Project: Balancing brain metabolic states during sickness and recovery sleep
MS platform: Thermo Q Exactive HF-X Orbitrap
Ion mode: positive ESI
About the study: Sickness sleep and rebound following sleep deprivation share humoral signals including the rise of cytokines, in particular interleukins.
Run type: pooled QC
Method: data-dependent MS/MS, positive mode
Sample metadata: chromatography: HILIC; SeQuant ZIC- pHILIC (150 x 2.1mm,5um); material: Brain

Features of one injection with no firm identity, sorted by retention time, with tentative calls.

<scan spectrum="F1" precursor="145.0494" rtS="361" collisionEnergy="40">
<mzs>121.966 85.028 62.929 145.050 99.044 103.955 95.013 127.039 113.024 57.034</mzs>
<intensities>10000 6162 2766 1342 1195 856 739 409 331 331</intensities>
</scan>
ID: The ion is C6H9O4+. Much of the strong signal is not assigned to this ion.

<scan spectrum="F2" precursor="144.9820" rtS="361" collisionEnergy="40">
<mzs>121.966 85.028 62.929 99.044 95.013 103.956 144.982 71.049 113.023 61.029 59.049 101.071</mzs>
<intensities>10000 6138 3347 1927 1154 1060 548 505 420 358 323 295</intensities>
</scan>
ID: Reads as inorganic or metal-containing ion. A better scan would help confirm this. (p = 0.78) The spectrum may be mixed.

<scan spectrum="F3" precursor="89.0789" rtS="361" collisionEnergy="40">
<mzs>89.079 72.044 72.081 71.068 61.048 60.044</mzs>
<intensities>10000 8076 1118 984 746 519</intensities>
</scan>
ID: Mass differences fit H2O to 71.068. No confident formula. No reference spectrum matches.

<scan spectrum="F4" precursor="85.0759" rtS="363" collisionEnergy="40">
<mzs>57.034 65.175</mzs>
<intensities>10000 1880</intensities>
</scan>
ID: The ion is C4H9N2+. This ion alone may not settle the call. The spectrum may be mixed.

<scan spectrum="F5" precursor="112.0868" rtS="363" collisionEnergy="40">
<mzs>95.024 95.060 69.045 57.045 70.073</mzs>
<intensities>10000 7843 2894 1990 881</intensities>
<assignment>"" "C5H7N2+ (loss of NH3)" "C3H5N2+ (loss of C2H5N)" "C2H5N2+ (loss of C3H5N)" ""</assignment>
</scan>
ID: Likely formula C5H9N3 ([M+H]+, ion C5H10N3+). (p = 0.78) The spectrum may be mixed.
Structure candidates for C5H9N3 [M+H]+, most likely first: Betazole, NCCc1ccn[nH]1: 0.11; other: 0.89

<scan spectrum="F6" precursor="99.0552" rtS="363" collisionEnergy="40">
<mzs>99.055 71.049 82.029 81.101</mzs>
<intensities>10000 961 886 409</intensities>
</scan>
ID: Likely formula C4H6N2O ([M+H]+, ion C4H7N2O+).

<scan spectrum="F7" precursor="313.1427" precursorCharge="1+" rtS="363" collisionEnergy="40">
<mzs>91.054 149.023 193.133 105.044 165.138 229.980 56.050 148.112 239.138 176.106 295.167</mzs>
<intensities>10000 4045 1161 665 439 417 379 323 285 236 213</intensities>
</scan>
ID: Small ions: 105.044 C6H5N2+, 91.054 C7H7+. Often a marker: 91.054 (benzyl or tropylium); isomers are possible. No confident formula. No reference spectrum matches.

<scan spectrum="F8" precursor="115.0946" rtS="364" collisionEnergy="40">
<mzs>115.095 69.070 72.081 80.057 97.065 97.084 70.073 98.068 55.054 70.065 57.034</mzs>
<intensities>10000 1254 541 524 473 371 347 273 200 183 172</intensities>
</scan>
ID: Likely formula C6H11NO ([M+H]+, ion C6H12NO+). What was isolated is the M+1 isotope of that ion. (p = 0.80) The spectrum may be mixed.

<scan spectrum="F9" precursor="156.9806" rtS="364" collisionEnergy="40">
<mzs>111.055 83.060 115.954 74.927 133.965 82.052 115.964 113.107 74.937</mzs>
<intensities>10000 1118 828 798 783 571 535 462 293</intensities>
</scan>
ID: No confident formula. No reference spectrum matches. The spectrum may be mixed.

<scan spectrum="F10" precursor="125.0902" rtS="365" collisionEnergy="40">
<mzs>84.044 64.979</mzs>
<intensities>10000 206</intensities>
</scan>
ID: Ion formula probably C6H10N3+. What was isolated is the M+1 isotope of that ion. The spectrum may be mixed.

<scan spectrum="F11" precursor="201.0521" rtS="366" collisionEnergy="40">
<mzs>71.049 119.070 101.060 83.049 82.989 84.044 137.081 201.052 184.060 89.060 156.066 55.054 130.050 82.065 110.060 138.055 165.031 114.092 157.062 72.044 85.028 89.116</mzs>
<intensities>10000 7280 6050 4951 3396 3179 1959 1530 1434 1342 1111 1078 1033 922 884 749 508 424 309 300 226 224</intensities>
<assignment>"C4H7O+" "C5H11O3+ (piece *CC(CO)(CO)CO)" "C5H9O2+ (loss of H5O4P)" "C5H7O+" "H4O3P+" "" "" "precursor" "" "C4H9O2+" "" "C4H7+" "" "" "" "" "C5H10O4P+ (loss of 2 H2O)" "" "" "" "" ""</assignment>
</scan>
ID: [M+H]+ of C5H13O6P, probably OCC(CO)(CO)COP(O)O. (p = 0.71).
Structure candidates for C5H13O6P [M+H]+, most likely first: OCC(CO)(CO)COP(O)O: 0.71; other: 0.29

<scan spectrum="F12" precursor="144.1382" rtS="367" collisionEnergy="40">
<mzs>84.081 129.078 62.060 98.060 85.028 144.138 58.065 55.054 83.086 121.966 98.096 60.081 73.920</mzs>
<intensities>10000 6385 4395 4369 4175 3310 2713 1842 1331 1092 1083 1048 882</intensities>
<assignment>"C5H10N+ (loss of C3H8O)" "" "C2H8NO+ (loss of C6H10)" "" "" "precursor" "C3H8N+ (loss of C5H10O)" "C4H7+ (loss of C4H11NO)" "C6H11+ (loss of C2H7NO)" "" "C6H12N+ (loss of C2H6O)" "C3H10N+ (loss of C5H8O)" ""</assignment>
</scan>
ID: Likely formula C8H17NO ([M+H]+, ion C8H18NO+). Class: Organonitrogen compounds. (p = 0.71) The spectrum may be mixed.
Structure candidates for C8H17NO [M+H]+, most likely first: 2-(cyclohexylamino)ethanol, OCCNC1CCCCC1: 0.40; 2-(hex-2-enylamino)ethanol, CCCC=CCNCCO: 0.08; other: 0.52

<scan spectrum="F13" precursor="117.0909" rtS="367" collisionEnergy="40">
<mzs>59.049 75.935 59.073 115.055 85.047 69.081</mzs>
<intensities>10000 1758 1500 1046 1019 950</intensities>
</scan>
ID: The ion at 59.049 would be the monomer if this is a proton-bound dimer. Small ions: 59.049 C3H7O+. No confident formula. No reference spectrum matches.

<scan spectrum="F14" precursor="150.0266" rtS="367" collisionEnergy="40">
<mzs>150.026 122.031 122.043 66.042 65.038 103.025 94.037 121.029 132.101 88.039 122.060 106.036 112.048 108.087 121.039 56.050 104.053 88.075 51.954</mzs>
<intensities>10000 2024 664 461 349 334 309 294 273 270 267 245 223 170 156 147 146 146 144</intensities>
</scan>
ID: Mass differences fit CO to 122.031, CO2 to 106.036. No confident formula. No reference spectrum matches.

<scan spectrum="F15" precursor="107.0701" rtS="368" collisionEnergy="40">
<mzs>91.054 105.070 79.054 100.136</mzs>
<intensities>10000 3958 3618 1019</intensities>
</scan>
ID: Likely formula C4H10O3 ([M+H]+, ion C4H11O3+). Much of the strong signal is not assigned to this ion.

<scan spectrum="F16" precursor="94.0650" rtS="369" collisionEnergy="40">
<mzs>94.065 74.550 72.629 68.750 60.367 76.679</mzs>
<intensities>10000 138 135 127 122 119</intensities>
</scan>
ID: Ion formula probably C6H8N+. This ion alone may not settle the call.

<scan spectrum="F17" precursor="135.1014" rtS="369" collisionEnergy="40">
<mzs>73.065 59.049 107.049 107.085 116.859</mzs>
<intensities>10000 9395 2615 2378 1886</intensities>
<assignment>"C4H9O+ (loss of C2H6O2)" "C3H7O+ (loss of C3H8O2)" "" "" ""</assignment>
</scan>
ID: Likely formula C6H14O3 ([M+H]+, ion C6H15O3+). (p = 0.78).
Structure candidates for C6H14O3 [M+H]+, most likely first: Diglyme, COCCOCCOC: 0.37; 1,2,6-Hexanetriol, OCCCCC(O)CO: 0.20; 1-(1-methoxypropoxy)ethanol, CCC(OC)OC(C)O: 0.07; other: 0.36

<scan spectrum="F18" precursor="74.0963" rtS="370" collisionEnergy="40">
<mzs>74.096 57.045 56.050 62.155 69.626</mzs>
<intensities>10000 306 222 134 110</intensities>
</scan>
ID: Ion formula probably C4H12N+.

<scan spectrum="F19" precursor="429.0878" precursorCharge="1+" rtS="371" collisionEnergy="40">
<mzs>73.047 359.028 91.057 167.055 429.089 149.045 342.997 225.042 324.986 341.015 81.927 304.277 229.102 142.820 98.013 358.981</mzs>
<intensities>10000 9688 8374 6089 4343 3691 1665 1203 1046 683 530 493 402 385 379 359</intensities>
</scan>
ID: Reads as siloxane background ion. (p = 0.95)
